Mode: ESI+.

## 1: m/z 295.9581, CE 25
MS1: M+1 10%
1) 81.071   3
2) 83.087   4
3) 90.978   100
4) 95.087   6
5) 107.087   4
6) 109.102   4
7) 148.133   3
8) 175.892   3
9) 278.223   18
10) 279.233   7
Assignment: Likely inorganic or metal-containing ion. Observed at 276 s.

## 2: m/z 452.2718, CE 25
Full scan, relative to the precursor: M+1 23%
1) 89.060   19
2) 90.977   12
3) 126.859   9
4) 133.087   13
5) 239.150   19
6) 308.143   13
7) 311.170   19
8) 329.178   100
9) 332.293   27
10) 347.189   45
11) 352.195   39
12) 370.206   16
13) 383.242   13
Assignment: Small ions: 133.087 C6H13O3+, 89.060 C4H9O2+. Observed at 276 s.

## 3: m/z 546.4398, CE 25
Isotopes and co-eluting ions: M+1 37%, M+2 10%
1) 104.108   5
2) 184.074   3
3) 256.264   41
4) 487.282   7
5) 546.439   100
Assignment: Small ions: 104.108 C5H14NO+. Observed at 277 s.

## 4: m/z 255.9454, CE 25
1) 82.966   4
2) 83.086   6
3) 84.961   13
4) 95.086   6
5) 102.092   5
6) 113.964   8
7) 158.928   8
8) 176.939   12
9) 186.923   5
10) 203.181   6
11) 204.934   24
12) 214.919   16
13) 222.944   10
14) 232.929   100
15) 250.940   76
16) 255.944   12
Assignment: Likely inorganic or metal-containing ion. The spectrum may be mixed. Observed at 280 s.

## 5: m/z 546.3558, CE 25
1) 86.097   9 = C5H12N+
2) 90.977   11
3) 104.108   81 = C5H14NO+
4) 140.174   4
5) 146.982   10 = C2H5NaO4P+
6) 168.040   4
7) 184.075   17
8) 184.091   3
9) 227.128   7
10) 256.265   93 = C16H34NO+
11) 273.134   6
12) 280.741   4
13) 303.728   4
14) 327.227   6
15) 341.268   5 = C18H38NaO4+
16) 341.306   9
17) 466.443   4
18) 473.163   4
19) 483.371   6
20) 487.202   5
21) 487.281   100
22) 511.403   8
23) 546.352   47 = C26H54NNaO7P+ (precursor)
Assignment: Ion formula C26H54NNaO7P+; adduct and structure open. Class: Glycerophospholipids. The spectrum may be mixed. Observed at 286 s.

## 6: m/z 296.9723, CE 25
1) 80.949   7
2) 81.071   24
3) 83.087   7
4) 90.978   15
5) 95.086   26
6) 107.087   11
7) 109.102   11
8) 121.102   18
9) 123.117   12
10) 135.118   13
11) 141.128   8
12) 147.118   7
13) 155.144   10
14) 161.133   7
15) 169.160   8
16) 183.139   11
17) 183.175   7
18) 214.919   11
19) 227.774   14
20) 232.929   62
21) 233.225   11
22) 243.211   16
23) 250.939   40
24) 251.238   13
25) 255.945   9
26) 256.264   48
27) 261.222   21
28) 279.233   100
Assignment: Small ions: 95.086 C7H11+, 83.087 C6H11+, 81.071 C6H9+. The spectrum may be mixed. Observed at 287 s.

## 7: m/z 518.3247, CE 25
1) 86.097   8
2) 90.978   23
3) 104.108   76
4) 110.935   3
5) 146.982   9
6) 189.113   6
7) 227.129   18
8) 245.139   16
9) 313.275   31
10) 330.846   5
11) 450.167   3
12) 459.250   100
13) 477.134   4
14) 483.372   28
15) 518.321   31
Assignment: Ion formula C24H50NNaO7P+; adduct and structure open. The spectrum may be mixed. Observed at 287 s.

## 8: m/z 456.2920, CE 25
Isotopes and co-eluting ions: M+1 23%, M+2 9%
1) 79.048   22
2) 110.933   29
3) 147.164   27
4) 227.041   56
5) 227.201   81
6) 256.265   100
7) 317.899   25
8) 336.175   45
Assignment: Best ion formula, uncertain: C21H45NO7P+. The selected precursor is its M+2 isotope peak. Observed at 288 s.

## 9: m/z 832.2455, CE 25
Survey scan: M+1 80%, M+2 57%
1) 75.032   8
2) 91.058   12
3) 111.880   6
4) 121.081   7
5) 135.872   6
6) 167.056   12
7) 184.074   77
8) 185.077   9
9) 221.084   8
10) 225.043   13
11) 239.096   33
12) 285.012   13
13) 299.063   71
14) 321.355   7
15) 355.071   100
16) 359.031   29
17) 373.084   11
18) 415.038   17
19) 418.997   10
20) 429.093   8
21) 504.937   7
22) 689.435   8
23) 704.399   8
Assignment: Likely siloxane background ion. Observed at 289 s.

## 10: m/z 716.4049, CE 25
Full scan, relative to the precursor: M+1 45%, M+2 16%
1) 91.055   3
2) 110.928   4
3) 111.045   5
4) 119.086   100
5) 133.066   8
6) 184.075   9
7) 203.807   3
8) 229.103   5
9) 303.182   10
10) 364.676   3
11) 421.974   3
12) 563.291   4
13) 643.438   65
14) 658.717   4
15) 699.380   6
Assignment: Small ions: 119.086 C9H11+, 111.045 C6H7O2+. Observed at 291 s.

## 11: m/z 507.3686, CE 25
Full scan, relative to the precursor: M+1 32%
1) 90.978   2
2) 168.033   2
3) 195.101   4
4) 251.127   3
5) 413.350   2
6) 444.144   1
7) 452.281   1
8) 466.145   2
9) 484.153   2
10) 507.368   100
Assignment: Ion formula C28H52NaO6+; adduct and structure open. This ion alone may not settle the call. Observed at 292 s.

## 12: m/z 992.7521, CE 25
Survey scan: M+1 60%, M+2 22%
1) 78.907   8
2) 85.102   16 = C6H13+
3) 87.045   25 = C4H7O2+
4) 89.061   100 = C4H9O2+
5) 110.927   10
6) 117.092   16 = C6H13O2+
7) 133.087   69 = C6H13O3+
8) 177.112   21
9) 341.344   13 = C22H45O2+
10) 829.598   11
11) 992.741   25
Assignment: [M+NH4]+ of C50H102O17; a weak lead is CCCCCCCCCCCCCCCCCCOCCOCCOCCOCCOCCOCCOCCOCCOCCOCCOCCOCCOCCOCCOCCOCCO or something close to it. Observed at 309 s.
Structure candidates for C50H102O17 [M+NH4]+, most likely first: CCCCCCCCCCCCCCCCCCOCCOCCOCCOCCOCCOCCOCCOCCOCCOCCOCCOCCOCCOCCOCCOCCO (0.51) | CC(C)CCCCCCCCCCCCCCCOCCOCCOCCOCCOCCOCCOCCOCCOCCOCCOCCOCCOCCOCCOCCOCCO (0.04) | something else (0.45)

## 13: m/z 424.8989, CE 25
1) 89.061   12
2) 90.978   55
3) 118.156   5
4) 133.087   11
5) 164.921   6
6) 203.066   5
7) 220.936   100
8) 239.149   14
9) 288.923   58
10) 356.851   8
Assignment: Small ions: 133.087 C6H13O3+, 89.061 C4H9O2+. Observed at 313 s.

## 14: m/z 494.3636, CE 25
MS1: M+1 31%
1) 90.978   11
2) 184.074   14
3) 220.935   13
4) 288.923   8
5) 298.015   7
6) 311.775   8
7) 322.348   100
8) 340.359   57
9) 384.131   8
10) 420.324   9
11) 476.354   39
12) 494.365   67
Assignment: Ion formula C25H53NO6P+; adduct and structure open. Observed at 315 s.

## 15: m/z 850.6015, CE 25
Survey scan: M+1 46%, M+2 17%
1) 86.097   6 = C5H12N+
2) 184.074   100 = C5H15NO4P+
3) 355.071   3
4) 577.517   4
5) 782.501   23
6) 850.599   8 = C48H85NO9P+ (precursor)
Assignment: Ion C48H85NO9P+, likely [M+H]+ of C48H84NO9P; structure open. Class: Glycerophospholipids. Observed at 316 s.

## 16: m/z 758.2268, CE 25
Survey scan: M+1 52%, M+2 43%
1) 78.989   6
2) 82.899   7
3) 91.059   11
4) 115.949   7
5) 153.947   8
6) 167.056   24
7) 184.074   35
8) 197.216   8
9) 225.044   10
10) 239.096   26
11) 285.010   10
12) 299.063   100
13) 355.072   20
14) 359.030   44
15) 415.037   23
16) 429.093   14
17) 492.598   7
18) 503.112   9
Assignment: Likely siloxane background ion. Observed at 323 s.

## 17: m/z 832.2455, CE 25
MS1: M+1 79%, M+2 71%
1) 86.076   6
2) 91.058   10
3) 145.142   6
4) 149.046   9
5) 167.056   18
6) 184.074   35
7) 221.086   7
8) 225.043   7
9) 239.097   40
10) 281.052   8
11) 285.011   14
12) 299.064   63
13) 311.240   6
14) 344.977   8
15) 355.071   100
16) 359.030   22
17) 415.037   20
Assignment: Likely siloxane background ion. Observed at 324 s.

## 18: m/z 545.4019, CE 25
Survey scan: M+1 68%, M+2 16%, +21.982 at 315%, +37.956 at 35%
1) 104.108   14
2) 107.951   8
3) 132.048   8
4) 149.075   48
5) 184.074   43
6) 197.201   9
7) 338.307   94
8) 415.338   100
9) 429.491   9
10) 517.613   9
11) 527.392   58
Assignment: Tentative formulas, best first: C29H57N2O5S+ (score 0.11, explains 63%). Precursor loses H2O to 527.392. Small ions: 104.108 C5H14NO+. Observed at 330 s.

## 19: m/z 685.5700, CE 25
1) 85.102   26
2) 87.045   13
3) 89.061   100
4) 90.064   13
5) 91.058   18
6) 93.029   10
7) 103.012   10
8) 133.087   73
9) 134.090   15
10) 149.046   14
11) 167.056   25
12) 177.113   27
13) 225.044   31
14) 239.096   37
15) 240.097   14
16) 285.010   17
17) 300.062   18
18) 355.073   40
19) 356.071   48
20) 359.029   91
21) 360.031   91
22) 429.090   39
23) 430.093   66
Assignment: Ion formula C36H78NO10+; adduct and structure open. The selected precursor is its M+1 isotope peak. The spectrum may be mixed. Observed at 347 s.

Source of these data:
Mass spectrometer: Thermo Q Exactive Plus Orbitrap
Study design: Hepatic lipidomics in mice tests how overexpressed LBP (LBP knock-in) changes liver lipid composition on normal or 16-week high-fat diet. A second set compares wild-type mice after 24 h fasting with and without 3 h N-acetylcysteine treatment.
Method: positive mode, reversed phase C18
Run type: pooled QC
This injection: material: Liver; chromatography: Reversed phase; ACQUITY UPLC CSH C18 (100 x 2.1mm,1.7um)
Data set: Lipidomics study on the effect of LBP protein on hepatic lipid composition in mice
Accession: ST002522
